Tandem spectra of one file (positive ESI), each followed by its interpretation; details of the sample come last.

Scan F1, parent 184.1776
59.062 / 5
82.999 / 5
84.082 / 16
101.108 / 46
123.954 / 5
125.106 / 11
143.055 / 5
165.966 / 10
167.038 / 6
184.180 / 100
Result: No annotation. RT = 739 s

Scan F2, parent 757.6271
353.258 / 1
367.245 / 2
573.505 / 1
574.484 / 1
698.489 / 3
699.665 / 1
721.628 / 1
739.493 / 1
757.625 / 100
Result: Ion formula C46H86NaO6+; adduct and structure open. Another ion of the same compound would help confirm this. RT = 580 s

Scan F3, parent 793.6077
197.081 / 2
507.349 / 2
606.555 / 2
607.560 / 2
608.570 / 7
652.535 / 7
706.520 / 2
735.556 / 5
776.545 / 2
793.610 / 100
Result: No confident match or formula. RT = 542 s

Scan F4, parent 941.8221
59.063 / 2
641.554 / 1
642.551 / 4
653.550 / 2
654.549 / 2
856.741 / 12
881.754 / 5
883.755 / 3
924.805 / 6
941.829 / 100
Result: Tentative composition C59H109N2O6+. Another ion of the same compound would help confirm this. RT = 633 s.
Annotated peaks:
  641.554: C42H73O4+
  653.550: C43H73O4+
  856.741: C54H98NO6+
  881.754: C57H101O6+
  924.805: C59H106NO6+
  941.829: C59H109N2O6+ precursor

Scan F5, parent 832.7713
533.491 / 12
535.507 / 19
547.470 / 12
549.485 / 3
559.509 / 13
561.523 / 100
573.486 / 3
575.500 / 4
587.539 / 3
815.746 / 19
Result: Tentative composition C53H102NO5+. RT = 630 s.
Annotated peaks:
  533.491: C35H65O3+
  535.507: C35H67O3+
  547.470: C35H63O4+
  559.509: C37H67O3+
  561.523: C37H69O3+
  575.500: C37H67O4+
  815.746: C53H99O5+

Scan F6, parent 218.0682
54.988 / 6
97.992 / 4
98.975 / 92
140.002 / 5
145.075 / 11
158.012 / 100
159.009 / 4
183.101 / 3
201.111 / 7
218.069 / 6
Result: Reads as calcium adduct ion (CaC5H17NO4Na+). RT = 729 s

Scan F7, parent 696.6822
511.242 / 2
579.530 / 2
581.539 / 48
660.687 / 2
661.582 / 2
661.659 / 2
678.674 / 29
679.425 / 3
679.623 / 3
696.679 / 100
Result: Neutral losses: H2O to 678.674. Formula candidates: C44H90NO4+ (49% of fragment height). The first would be C44H89NO4 as [M+H]+. RT = 544 s

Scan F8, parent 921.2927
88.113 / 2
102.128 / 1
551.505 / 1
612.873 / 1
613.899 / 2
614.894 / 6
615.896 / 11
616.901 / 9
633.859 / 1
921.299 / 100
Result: Small ions: 102.128 C6H16N+, 88.113 C5H14N+. RT = 629 s

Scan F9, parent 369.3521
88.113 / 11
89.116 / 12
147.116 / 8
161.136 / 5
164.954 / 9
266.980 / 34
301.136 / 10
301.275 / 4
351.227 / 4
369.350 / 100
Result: Small ions: 88.113 C5H14N+. RT = 579 s

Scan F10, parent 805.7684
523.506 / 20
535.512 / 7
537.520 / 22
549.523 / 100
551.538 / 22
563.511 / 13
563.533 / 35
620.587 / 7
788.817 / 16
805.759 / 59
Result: Tentative composition C52H101O5+. Another ion of the same compound would help confirm this. RT = 650 s.
Annotated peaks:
  523.506: C34H67O3+
  537.520: C35H69O3+
  549.523: C36H69O3+
  551.538: C36H71O3+
  805.759: C52H101O5+ precursor

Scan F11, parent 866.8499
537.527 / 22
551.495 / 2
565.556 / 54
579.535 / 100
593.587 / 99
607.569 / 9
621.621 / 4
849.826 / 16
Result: Ion formula C55H112NO5+; adduct and structure open. Likely class: Glycerolipids. RT = 686 s.
Annotated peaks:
  537.527: C35H69O3+
  565.556: C37H73O3+
  593.587: C39H77O3+
  849.826: C55H109O5+

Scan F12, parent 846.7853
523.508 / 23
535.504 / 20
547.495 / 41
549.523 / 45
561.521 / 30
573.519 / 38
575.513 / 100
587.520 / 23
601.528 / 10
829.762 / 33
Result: Tentative composition C54H104NO5+. RT = 640 s

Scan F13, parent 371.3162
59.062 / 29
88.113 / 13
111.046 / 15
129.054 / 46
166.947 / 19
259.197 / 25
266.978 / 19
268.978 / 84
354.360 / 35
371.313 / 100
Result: Tentative composition C22H43O4+. The call may need more than this one scan. RT = 586 s

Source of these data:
Organism or sample type: Mus musculus
Treatment: adipocyte conditioned medium, BSA
Material: macrophages
Genotype: wild type
Method: QTOF positive mode
Study: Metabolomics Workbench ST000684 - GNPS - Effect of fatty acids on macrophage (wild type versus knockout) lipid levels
